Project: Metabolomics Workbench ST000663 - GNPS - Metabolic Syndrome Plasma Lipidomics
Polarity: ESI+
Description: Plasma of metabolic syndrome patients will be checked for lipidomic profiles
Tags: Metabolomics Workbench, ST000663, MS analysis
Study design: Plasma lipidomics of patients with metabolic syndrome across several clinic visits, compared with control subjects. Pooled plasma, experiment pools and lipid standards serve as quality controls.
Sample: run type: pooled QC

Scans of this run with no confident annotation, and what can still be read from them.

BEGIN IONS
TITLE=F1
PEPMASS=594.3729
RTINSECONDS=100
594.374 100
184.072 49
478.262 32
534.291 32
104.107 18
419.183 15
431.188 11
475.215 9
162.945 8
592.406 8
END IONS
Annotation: Tentatively the lipid PC 21:1;O (C29H56NO9P, [M+H]+).

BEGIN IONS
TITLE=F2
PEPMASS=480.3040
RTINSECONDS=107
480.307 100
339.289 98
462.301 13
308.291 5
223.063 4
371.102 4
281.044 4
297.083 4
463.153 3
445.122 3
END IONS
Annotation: Tentatively the lipid LPE 18:1 (C23H46NO7P, [M+H]+). This scan alone may not settle the call.
Assigned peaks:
m/z 339.289 C21H39O3+
m/z 462.301 C23H45NO6P+ (loss of H2O)
m/z 480.307 precursor

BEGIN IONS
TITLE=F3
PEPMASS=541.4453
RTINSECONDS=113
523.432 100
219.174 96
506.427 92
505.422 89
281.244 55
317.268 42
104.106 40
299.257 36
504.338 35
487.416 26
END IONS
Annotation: Ion formula probably C32H61O6+.

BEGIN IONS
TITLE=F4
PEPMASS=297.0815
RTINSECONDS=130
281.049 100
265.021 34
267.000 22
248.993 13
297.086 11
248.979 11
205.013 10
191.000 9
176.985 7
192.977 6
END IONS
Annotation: Reads as siloxane background ion.

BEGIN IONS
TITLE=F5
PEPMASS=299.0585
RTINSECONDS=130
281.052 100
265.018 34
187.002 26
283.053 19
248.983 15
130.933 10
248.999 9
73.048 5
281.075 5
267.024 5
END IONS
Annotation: Reads as siloxane background ion.

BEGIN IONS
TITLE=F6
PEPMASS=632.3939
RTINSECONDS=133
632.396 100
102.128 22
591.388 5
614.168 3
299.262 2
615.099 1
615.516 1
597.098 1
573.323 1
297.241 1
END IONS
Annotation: Low-mass fragments fit 102.128 C6H16N+. Formula candidates: C39H54NO6+ (score 0.20, explains 59%).

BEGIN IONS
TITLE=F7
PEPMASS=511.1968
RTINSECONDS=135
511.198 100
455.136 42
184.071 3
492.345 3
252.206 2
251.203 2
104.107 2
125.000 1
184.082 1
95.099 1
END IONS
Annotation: Ion formula probably C23H38NaO7P2+. Another ion of the same compound would help confirm this.
Assigned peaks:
m/z 455.136 C19H30NaO7P2+ (loss of C4H8)
m/z 511.198 precursor

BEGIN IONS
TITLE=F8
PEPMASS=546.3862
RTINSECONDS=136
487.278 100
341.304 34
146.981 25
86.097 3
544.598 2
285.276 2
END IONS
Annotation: Ion formula probably C27H58NNaO6P+.

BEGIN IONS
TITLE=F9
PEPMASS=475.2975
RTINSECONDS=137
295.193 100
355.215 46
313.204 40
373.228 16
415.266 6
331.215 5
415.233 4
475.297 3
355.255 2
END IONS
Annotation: Formula candidates: C27H43N2O3S+ (score 0.10, explains 86%).

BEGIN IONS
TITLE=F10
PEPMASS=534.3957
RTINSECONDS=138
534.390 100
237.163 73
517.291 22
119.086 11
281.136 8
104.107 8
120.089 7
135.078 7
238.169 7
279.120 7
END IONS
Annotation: Low-mass fragments fit 119.086 C9H11+, 104.107 C5H14NO+.

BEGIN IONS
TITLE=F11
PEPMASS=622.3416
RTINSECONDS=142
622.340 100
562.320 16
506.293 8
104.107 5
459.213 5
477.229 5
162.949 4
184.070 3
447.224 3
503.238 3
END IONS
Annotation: Neutral losses: C2H4O2 to 562.320. Low-mass fragments fit 104.107 C5H14NO+. Often a marker: 104.107 (choline); isomers are possible.

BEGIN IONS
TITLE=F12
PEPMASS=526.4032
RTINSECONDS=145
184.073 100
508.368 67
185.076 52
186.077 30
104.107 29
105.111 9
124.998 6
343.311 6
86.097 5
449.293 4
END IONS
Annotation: Low-mass fragments fit 104.107 C5H14NO+, 86.097 C5H12N+. Often a marker: 104.107 (choline); isomers are possible.

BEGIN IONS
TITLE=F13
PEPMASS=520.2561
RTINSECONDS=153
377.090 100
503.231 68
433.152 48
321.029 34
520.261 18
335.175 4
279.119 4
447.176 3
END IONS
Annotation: Neutral losses: NH3 to 503.231. Formula candidates: C24H42NO9S+ (score 0.34, explains 90%).

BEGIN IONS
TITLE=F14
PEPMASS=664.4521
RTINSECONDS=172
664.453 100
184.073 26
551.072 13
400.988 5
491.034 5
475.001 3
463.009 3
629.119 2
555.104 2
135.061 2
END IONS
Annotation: Ion C34H67NO9P+, likely [M+H]+ of C34H66NO9P; structure open.

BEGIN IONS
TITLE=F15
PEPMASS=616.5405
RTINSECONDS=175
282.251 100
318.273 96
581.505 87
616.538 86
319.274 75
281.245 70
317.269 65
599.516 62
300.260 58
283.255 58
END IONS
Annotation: Neutral losses: NH3 to 599.516, H2O + NH3 to 581.505.

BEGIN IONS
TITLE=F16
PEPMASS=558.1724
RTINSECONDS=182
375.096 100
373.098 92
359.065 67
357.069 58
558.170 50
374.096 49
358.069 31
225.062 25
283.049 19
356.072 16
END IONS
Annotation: Formula candidates: C23H32N3O11S+ (score 0.13, explains 96%).

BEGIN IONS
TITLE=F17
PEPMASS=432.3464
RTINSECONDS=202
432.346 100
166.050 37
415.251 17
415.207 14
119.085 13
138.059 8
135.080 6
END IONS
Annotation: Ion formula probably C27H46NO3+.
Assigned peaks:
m/z 119.085 C9H11+
m/z 135.080 C9H11O+
m/z 166.050 C8H8NO3+
m/z 432.346 precursor

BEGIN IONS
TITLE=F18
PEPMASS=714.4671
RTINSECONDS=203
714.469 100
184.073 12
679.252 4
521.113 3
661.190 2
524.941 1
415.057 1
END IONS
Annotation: Ion C38H69NO9P+, likely [M+H]+ of C38H68NO9P; structure open.
Assigned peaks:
m/z 184.073 C5H15NO4P+
m/z 714.469 precursor

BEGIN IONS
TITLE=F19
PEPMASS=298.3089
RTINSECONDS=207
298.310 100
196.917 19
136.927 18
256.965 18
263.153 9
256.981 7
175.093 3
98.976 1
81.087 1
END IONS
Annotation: Ion formula probably C19H40NO+.

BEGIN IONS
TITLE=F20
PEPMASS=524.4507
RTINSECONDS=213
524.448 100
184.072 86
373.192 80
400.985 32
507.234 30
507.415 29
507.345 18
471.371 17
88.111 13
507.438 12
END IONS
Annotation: Not annotated.

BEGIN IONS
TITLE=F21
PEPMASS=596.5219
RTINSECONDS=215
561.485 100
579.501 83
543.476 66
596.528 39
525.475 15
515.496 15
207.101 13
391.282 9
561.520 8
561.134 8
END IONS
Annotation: Ion formula probably C36H70NO5+.
Assigned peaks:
m/z 207.101 C12H15O3+
m/z 543.476 C36H63O3+ (loss of 2 H2O + NH3)
m/z 561.485 C36H65O4+ (loss of H2O + NH3)
m/z 579.501 C36H67O5+ (loss of NH3)
m/z 596.528 precursor

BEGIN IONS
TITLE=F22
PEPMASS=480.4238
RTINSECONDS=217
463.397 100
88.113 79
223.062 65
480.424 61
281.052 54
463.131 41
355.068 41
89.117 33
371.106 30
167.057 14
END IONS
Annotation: Neutral losses: NH3 to 463.397.

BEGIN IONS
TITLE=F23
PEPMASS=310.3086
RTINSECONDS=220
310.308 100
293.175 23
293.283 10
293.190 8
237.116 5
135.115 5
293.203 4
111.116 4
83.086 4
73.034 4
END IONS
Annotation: Ion formula probably C20H40NO+. This scan alone may not settle the call.

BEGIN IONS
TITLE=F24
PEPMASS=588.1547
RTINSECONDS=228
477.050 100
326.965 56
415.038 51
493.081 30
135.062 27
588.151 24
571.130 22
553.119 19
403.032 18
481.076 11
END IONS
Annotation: Neutral losses: NH3 to 571.130, H2O + NH3 to 553.119.

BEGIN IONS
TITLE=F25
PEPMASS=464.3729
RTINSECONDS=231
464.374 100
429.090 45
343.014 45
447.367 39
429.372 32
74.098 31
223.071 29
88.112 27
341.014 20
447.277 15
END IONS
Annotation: Reads as siloxane background ion. This scan alone may not settle the call.

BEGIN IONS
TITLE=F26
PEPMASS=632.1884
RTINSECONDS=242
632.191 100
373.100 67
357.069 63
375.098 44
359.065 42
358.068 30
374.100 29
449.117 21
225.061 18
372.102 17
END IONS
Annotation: No confident match or formula.

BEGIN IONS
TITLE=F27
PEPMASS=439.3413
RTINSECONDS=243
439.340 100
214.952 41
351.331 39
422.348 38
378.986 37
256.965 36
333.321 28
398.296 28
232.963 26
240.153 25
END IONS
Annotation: Ion formula C26H47O5+; adduct and structure open. Another ion of the same compound would help confirm this. Much of the strong signal is not assigned to this ion.

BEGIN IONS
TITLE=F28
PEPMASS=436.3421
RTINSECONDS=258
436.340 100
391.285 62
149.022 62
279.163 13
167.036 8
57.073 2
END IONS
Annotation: Ion formula probably C26H46NO4+. Another ion of the same compound would help confirm this.

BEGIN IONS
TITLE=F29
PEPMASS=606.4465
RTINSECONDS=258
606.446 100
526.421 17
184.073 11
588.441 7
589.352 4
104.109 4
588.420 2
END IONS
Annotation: Ion C32H65NO7P+, likely [M+H]+ of C32H64NO7P; structure open.
Assigned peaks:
m/z 184.073 C5H15NO4P+
m/z 526.421 C27H61NO6P+ (loss of C5H4O)
m/z 588.441 C32H63NO6P+ (loss of H2O)
m/z 606.446 precursor

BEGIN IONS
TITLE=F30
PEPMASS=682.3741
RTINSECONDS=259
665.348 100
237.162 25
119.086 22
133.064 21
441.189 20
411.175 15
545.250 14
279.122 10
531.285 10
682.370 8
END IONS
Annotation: Neutral losses: NH3 to 665.348. Low-mass fragments fit 119.086 C9H11+.

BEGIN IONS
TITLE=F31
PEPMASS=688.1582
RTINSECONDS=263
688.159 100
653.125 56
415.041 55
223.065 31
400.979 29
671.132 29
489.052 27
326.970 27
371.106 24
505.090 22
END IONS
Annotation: Neutral losses: NH3 to 671.132, H2O + NH3 to 653.125.

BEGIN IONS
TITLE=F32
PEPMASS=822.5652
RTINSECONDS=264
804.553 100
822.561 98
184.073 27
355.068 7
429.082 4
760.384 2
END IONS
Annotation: Ion C46H81NO9P+, likely [M+H]+ of C46H80NO9P; structure open.
Assigned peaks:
m/z 184.073 C5H15NO4P+
m/z 804.553 C46H79NO8P+ (loss of H2O)
m/z 822.561 precursor

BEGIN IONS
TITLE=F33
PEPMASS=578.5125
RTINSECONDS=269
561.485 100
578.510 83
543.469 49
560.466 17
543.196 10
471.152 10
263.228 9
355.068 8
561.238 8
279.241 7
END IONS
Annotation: Ion formula probably C36H68NO4+. This scan alone may not settle the call.
Assigned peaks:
m/z 561.485 C36H65O4+ (loss of NH3)
m/z 578.510 precursor
Possible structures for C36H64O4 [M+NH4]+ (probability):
CCCCCCC1C=CC(CCCCCCCC(=O)O)C(C=CCCCCCCCC(=O)O)C1CCCCCC, p=0.10
something else, p=0.90

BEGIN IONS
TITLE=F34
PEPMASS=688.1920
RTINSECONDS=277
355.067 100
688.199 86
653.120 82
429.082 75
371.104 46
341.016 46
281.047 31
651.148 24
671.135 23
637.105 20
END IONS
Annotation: Reads as siloxane background ion.
